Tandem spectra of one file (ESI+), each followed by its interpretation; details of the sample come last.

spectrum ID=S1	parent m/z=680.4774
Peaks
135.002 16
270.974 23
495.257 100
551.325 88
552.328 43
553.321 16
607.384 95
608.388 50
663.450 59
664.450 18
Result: Ion formula probably C42H67NO4P+. tR 720 s.

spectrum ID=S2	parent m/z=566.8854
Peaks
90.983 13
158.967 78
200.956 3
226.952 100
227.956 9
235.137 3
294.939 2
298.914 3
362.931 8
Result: Likely inorganic or metal-containing ion. tR 797 s.

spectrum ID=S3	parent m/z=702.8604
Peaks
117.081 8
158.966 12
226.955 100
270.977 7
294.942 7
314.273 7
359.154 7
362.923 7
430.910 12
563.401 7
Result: Reads as salt cluster ion (C7H14O21P2Na9+). tR 708 s.

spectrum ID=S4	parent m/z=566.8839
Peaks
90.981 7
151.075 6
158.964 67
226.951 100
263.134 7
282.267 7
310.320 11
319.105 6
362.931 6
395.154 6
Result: Likely inorganic or metal-containing ion. tR 680 s.

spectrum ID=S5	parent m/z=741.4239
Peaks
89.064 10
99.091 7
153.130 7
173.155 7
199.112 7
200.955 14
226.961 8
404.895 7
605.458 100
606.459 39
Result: By mass alone: 173.155 C10H21O2+, 99.091 C5H11N2+. tR 690 s.

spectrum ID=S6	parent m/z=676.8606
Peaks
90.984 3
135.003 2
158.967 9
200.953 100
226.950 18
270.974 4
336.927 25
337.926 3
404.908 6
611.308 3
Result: Likely inorganic or metal-containing ion. tR 799 s.

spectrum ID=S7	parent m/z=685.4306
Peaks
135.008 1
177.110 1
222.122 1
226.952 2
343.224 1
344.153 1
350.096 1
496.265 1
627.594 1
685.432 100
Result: Ion formula probably C42H63NaO4P+. This ion alone may not settle the call. tR 716 s.

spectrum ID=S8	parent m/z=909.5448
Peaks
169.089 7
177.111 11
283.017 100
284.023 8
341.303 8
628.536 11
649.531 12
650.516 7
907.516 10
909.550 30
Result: Probably PI 38:4, C47H83O13P, as [M+Na]+. tR 790 s.

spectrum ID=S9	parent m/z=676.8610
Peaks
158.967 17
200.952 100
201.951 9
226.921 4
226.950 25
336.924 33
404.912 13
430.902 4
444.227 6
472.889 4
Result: Likely inorganic or metal-containing ion. tR 799 s.

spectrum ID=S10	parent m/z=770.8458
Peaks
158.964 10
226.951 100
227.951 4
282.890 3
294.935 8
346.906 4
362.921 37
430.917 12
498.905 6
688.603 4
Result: Reads as salt cluster ion (C11H7O18F6Na10+). A better scan would help confirm this. tR 799 s.

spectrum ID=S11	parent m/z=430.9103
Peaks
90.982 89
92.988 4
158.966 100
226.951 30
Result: Likely inorganic or metal-containing ion. tR 798 s.

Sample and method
Source: Mus musculus
Instrument: maXis 4G
Study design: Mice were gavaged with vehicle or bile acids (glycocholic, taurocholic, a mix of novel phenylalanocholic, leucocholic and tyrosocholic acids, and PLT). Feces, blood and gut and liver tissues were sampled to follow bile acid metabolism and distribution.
Time: time point 3
Treatment: glycocholic acid gavage
Extract: methanol-water (7:3)
Material: feces
Study: Bile acids gavage experiment
